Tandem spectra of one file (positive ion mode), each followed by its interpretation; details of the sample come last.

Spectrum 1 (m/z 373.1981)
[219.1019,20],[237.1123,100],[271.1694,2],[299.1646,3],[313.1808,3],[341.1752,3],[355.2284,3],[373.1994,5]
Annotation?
Ion formula probably C20H30NaO5+. This scan alone may not settle the call. Retention time: 5.2 min.
Assigned peaks: m/z 219.1019 C13H15O3+; m/z 237.1123 C13H17O4+; m/z 373.1994 C20H30NaO5+ (precursor)

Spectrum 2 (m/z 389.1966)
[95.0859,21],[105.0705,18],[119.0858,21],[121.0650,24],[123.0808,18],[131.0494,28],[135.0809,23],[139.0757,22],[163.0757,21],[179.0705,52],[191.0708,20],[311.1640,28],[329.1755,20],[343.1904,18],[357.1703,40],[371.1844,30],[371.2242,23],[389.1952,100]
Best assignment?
Likely formula C22H28O6 ([M+H]+, ion C22H29O6+). Retention time: 4.8 min.
Chance of each structure for C22H28O6 [M+H]+: Quassin, COC1=CC(C)C2CC3OC(=O)CC4C(C)=C(OC)C(=O)C(C2(C)C1=O)C34C 0.30; not listed 0.70
Assigned peaks: m/z 95.0859 C7H11+; m/z 105.0705 C8H9+; m/z 119.0858 C9H11+; m/z 121.0650 C8H9O+; m/z 123.0808 C8H11O+; m/z 131.0494 C9H7O+; m/z 135.0809 C9H11O+; m/z 139.0757 C8H11O2+; m/z 163.0757 C10H11O2+; m/z 179.0705 C10H11O3+; m/z 191.0708 C11H11O3+; m/z 311.1640 C20H23O3+; m/z 329.1755 C20H25O4+; m/z 343.1904 C21H27O4+; m/z 357.1703 C21H25O5+; m/z 389.1952 C22H29O6+ (precursor)

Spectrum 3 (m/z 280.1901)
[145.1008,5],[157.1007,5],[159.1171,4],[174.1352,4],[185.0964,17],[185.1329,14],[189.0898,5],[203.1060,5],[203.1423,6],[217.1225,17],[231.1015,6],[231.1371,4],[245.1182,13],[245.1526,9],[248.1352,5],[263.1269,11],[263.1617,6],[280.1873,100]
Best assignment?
Neutral losses: H2O + NH3 to 245.1526. By mass alone: 174.1352 C6H16N5O+, 159.1171 C12H15+. Formula candidates: C16H26NO3+ (score 0.31, explains 31%). Retention time: 5.0 min.

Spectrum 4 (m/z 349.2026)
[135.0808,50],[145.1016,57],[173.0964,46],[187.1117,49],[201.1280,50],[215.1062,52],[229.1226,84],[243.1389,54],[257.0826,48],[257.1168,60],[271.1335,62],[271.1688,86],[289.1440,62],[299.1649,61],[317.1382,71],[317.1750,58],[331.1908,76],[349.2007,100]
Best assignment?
Ion formula C20H29O5+; adduct and structure open. Retention time: 4.9 min.
Assigned peaks: m/z 135.0808 C9H11O+; m/z 145.1016 C11H13+; m/z 173.0964 C12H13O+; m/z 187.1117 C13H15O+; m/z 201.1280 C14H17O+; m/z 229.1226 C15H17O2+; m/z 243.1389 C16H19O2+; m/z 271.1335 C17H19O3+; m/z 289.1440 C17H21O4+; m/z 299.1649 C19H23O3+; m/z 317.1750 C19H25O4+; m/z 331.1908 C20H27O4+; m/z 349.2007 C20H29O5+ (precursor)

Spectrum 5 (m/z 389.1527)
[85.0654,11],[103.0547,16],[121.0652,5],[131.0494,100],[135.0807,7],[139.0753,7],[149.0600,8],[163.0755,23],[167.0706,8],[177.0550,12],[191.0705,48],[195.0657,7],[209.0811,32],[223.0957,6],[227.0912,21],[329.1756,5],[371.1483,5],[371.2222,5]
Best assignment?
By mass alone: 135.0807 C9H11O+, 103.0547 C8H7+, 85.0654 C5H9O+. Retention time: 5.1 min.

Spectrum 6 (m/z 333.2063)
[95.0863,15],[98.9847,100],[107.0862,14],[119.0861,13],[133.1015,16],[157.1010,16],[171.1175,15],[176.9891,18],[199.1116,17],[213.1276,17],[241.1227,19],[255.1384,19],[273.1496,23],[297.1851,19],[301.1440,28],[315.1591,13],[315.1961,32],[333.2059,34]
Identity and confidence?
Ion formula C20H29O4+; adduct and structure open. Retention time: 5.1 min.
Assigned peaks: m/z 95.0863 C7H11+; m/z 107.0862 C8H11+; m/z 119.0861 C9H11+; m/z 133.1015 C10H13+; m/z 157.1010 C12H13+; m/z 171.1175 C13H15+; m/z 199.1116 C14H15O+; m/z 213.1276 C15H17O+; m/z 255.1384 C17H19O2+; m/z 273.1496 C17H21O3+; m/z 297.1851 C20H25O2+; m/z 315.1961 C20H27O3+; m/z 333.2059 C20H29O4+ (precursor)

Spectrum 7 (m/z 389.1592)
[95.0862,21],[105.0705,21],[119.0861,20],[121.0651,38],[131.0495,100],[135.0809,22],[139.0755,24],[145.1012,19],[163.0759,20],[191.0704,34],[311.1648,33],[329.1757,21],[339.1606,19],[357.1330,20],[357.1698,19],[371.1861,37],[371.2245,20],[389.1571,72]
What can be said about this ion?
Ion formula probably C19H26NaO7+. This scan alone may not settle the call. Retention time: 4.6 min.
Assigned peaks: m/z 95.0862 C7H11+; m/z 105.0705 C8H9+; m/z 119.0861 C9H11+; m/z 121.0651 C8H9O+; m/z 131.0495 C9H7O+; m/z 135.0809 C9H11O+; m/z 139.0755 C8H11O2+; m/z 145.1012 C11H13+; m/z 163.0759 C10H11O2+; m/z 191.0704 C11H11O3+; m/z 357.1330 C18H22NaO6+; m/z 389.1571 C19H26NaO7+ (precursor)

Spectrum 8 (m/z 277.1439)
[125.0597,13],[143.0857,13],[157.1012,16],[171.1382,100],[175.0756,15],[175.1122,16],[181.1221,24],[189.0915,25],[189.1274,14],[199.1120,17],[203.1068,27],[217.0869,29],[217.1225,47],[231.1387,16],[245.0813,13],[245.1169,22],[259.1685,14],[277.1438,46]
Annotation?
Ion formula C16H21O4+; adduct and structure open. Retention time: 4.8 min.
Assigned peaks: m/z 125.0597 C7H9O2+; m/z 143.0857 C11H11+; m/z 157.1012 C12H13+; m/z 175.0756 C11H11O2+; m/z 175.1122 C12H15O+; m/z 181.1221 C11H17O2+; m/z 189.0915 C12H13O2+; m/z 189.1274 C13H17O+; m/z 199.1120 C14H15O+; m/z 203.1068 C13H15O2+; m/z 217.0869 C13H13O3+; m/z 217.1225 C14H17O2+; m/z 231.1387 C15H19O2+; m/z 277.1438 C16H21O4+ (precursor)

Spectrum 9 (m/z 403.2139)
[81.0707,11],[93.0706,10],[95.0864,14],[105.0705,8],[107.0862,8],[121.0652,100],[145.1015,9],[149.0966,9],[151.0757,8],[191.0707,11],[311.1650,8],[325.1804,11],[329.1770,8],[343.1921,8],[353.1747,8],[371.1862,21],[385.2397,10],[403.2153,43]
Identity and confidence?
By mass alone: 149.0966 C10H13O+, 145.1015 C11H13+, 121.0652 C8H9O+, 107.0862 C8H11+, 105.0705 C8H9+, 95.0864 C7H11+, 93.0706 C7H9+, 81.0707 C6H9+. Retention time: 5.1 min.

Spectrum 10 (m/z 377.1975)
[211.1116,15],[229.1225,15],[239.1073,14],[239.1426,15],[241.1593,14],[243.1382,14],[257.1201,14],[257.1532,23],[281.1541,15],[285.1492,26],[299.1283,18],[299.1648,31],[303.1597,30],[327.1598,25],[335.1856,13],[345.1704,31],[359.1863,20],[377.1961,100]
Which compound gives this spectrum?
Likely formula C21H28O6 ([M+H]+, ion C21H29O6+). This scan alone may not settle the call. Retention time: 4.6 min.
Assigned peaks: m/z 211.1116 C15H15O+; m/z 229.1225 C15H17O2+; m/z 241.1593 C17H21O+; m/z 243.1382 C16H19O2+; m/z 281.1541 C19H21O2+; m/z 285.1492 C18H21O3+; m/z 299.1283 C18H19O4+; m/z 299.1648 C19H23O3+; m/z 303.1597 C18H23O4+; m/z 327.1598 C20H23O4+; m/z 335.1856 C19H27O5+; m/z 345.1704 C20H25O5+; m/z 359.1863 C21H27O5+; m/z 377.1961 C21H29O6+ (precursor)

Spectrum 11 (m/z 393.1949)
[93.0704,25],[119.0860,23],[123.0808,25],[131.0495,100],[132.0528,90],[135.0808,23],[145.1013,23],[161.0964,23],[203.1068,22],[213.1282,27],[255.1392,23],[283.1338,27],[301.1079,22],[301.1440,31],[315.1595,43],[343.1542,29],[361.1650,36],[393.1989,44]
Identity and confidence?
By mass alone: 145.1013 C11H13+, 135.0808 C9H11O+, 123.0808 C8H11O+, 119.0860 C9H11+, 93.0704 C7H9+. Retention time: 4.6 min.

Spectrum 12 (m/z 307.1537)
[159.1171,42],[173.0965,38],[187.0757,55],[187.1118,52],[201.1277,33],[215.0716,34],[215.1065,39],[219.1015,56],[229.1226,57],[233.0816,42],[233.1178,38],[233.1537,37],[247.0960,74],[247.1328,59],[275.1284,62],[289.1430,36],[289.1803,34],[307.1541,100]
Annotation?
Ion formula C17H23O5+; adduct and structure open. Retention time: 4.6 min.
Assigned peaks: m/z 159.1171 C12H15+; m/z 173.0965 C12H13O+; m/z 187.0757 C12H11O2+; m/z 187.1118 C13H15O+; m/z 201.1277 C14H17O+; m/z 215.1065 C14H15O2+; m/z 219.1015 C13H15O3+; m/z 229.1226 C15H17O2+; m/z 233.0816 C13H13O4+; m/z 233.1178 C14H17O3+; m/z 233.1537 C15H21O2+; m/z 247.1328 C15H19O3+; m/z 275.1284 C16H19O4+; m/z 307.1541 C17H23O5+ (precursor)

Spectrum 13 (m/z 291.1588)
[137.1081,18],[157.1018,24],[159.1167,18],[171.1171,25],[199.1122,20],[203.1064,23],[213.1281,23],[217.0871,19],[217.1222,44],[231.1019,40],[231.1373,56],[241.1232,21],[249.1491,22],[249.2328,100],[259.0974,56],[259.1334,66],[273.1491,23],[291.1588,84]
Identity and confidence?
Ion formula C17H23O4+; adduct and structure open. Retention time: 5.2 min.
Assigned peaks: m/z 157.1018 C12H13+; m/z 159.1167 C12H15+; m/z 171.1171 C13H15+; m/z 199.1122 C14H15O+; m/z 213.1281 C15H17O+; m/z 217.0871 C13H13O3+; m/z 217.1222 C14H17O2+; m/z 231.1019 C14H15O3+; m/z 241.1232 C16H17O2+; m/z 249.1491 C15H21O3+; m/z 259.1334 C16H19O3+; m/z 273.1491 C17H21O3+; m/z 291.1588 C17H23O4+ (precursor)

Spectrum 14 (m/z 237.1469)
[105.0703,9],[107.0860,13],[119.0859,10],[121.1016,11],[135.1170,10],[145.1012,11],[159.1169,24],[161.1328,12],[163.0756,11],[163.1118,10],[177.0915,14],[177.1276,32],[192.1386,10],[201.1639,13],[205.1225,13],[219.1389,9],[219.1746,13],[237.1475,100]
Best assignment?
Ion formula probably C12H22NaO3+. Another ion of the same compound would help confirm this. Retention time: 4.7 min.
Assigned peaks: m/z 105.0703 C8H9+; m/z 107.0860 C8H11+; m/z 119.0859 C9H11+; m/z 121.1016 C9H13+; m/z 135.1170 C10H15+; m/z 145.1012 C11H13+; m/z 159.1169 C12H15+; m/z 161.1328 C12H17+; m/z 163.1118 C11H15O+; m/z 177.1276 C12H17O+; m/z 237.1475 C12H22NaO3+ (precursor)

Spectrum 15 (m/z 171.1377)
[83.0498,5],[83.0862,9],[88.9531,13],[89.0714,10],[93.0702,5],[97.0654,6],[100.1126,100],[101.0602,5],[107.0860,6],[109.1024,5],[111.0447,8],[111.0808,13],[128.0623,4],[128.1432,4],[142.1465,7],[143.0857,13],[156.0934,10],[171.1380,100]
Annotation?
Likely formula C10H18O2 ([M+H]+, ion C10H19O2+). Retention time: 4.9 min.

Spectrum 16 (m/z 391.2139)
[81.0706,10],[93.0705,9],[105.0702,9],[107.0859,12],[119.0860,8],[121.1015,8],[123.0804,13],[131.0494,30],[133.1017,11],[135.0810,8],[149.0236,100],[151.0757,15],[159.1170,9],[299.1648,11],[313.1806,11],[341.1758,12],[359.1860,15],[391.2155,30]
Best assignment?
By mass alone: 159.1170 C12H15+, 135.0810 C9H11O+, 133.1017 C10H13+, 121.1015 C9H13+, 119.0860 C9H11+, 107.0859 C8H11+, 105.0702 C8H9+, 93.0705 C7H9+, 81.0706 C6H9+. Formula candidates: C21H32N2O3P+ (score 0.16, explains 90%). Retention time: 5.1 min.

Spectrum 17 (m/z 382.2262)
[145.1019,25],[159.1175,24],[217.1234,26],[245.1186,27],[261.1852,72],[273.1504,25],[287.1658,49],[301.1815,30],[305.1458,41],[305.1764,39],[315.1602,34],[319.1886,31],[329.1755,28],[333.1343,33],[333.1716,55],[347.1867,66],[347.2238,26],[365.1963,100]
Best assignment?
By mass alone: 159.1175 C12H15+, 145.1019 C11H13+. Retention time: 4.9 min.

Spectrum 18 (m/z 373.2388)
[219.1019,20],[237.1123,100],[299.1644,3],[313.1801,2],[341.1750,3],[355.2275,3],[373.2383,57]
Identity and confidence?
Ion formula probably C23H33O4+. Retention time: 5.2 min.
Assigned peaks: m/z 219.1019 C13H15O3+; m/z 237.1123 C13H17O4+; m/z 373.2383 C23H33O4+ (precursor)

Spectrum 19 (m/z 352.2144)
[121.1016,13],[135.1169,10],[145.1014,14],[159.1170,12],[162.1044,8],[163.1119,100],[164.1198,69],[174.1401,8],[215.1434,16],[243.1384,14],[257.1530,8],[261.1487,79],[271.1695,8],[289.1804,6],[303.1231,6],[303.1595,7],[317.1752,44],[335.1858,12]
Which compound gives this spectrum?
Likely calcium adduct ion: CaC15H36O6+. Retention time: 4.9 min.

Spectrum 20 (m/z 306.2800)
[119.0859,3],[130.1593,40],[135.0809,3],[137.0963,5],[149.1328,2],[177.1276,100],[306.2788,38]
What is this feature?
Likely formula C20H35NO ([M+H]+, ion C20H36NO+). Likely class: Benzene and substituted derivatives. Retention time: 4.7 min.
Chance of each structure for C20H35NO [M+H]+: 2-tert-butyl-6-[(dibutylamino)methyl]-4-methylphenol, CCCCN(CCCC)Cc1cc(C)cc(C(C)(C)C)c1O 0.34; 2-tert-butyl-4-[(dibutylamino)methyl]-6-methylphenol, CCCCN(CCCC)Cc1cc(C)c(O)c(C(C)(C)C)c1 0.04; not listed 0.62
Assigned peaks: m/z 130.1593 C8H20N+; m/z 137.0963 C9H13O+; m/z 177.1276 C12H17O+; m/z 306.2788 C20H36NO+ (precursor)

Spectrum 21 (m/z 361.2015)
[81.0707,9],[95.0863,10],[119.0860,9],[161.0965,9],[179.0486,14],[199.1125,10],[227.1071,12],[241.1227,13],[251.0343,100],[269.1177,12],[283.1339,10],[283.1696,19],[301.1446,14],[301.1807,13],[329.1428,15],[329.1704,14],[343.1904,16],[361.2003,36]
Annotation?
Ion formula probably C21H29O5+. Retention time: 5.1 min.

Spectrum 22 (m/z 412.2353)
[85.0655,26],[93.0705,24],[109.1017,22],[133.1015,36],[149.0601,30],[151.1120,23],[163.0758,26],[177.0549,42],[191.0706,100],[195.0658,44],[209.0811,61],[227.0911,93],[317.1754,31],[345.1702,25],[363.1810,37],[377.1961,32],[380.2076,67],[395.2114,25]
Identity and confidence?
By mass alone: 151.1120 C10H15O+, 133.1015 C10H13+, 109.1017 C8H13+, 93.0705 C7H9+, 85.0655 C5H9O+. Retention time: 4.9 min.

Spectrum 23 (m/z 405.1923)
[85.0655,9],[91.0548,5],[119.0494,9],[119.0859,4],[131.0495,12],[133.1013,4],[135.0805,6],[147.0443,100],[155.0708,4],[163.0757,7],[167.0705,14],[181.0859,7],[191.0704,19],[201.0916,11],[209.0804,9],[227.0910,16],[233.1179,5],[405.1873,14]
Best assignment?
Tentatively Fragransin B2, COc1cc(C2OC(c3cc(OC)c(O)c(OC)c3)C(C)C2C)cc(OC)c1O (C22H28O7, [M+H]+). This scan alone may not settle the call. Retention time: 4.9 min.
Chance of each structure for C22H28O7 [M+H]+: Fragransin B2, COc1cc(C2OC(c3cc(OC)c(O)c(OC)c3)C(C)C2C)cc(OC)c1O 0.61; not listed 0.39
Assigned peaks: m/z 85.0655 C5H9O+; m/z 91.0548 C7H7+; m/z 119.0494 C8H7O+; m/z 119.0859 C9H11+; m/z 131.0495 C9H7O+; m/z 133.1013 C10H13+; m/z 135.0805 C9H11O+; m/z 147.0443 C9H7O2+; m/z 155.0708 C8H11O3+; m/z 163.0757 C10H11O2+; m/z 167.0705 C9H11O3+; m/z 181.0859 C10H13O3+; m/z 191.0704 C11H11O3+; m/z 201.0916 C13H13O2+; m/z 233.1179 C14H17O3+

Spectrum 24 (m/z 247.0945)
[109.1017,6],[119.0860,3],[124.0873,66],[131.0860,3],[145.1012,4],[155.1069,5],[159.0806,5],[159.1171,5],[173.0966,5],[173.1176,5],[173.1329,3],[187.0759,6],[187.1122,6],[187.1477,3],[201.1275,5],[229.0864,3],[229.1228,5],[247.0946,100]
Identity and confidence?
Likely formula C12H16O4 ([M+Na]+, ion C12H16NaO4+). Retention time: 4.5 min.

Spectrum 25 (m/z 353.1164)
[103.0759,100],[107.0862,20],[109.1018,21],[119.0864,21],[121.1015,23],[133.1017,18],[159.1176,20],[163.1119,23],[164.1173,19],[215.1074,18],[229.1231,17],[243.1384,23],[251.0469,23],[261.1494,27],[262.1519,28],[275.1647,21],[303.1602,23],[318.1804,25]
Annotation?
Ion formula probably C17H22O6P+. This scan alone may not settle the call. Retention time: 5.1 min.
Chance of each structure for C17H21O6P [M+H]+: COCCOCCOP(=O)(Oc1ccccc1)Oc1ccccc1 (in silico) 0.12; not listed 0.88
Assigned peaks: m/z 103.0759 C5H11O2+; m/z 107.0862 C8H11+; m/z 109.1018 C8H13+; m/z 119.0864 C9H11+; m/z 121.1015 C9H13+; m/z 133.1017 C10H13+; m/z 159.1176 C12H15+; m/z 163.1119 C11H15O+; m/z 215.1074 C14H15O2+; m/z 229.1231 C15H17O2+; m/z 243.1384 C16H19O2+; m/z 251.0469 C12H12O4P+; m/z 261.1494 C16H21O3+

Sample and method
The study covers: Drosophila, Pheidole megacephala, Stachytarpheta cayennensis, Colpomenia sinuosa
MS platform: Q Exactive
Latitude and longitude as deposited: 21.62 N, 158.01 W
Material: seawater dissolved organic matter
Method: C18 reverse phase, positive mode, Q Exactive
Extract: methanol (100%)
Study: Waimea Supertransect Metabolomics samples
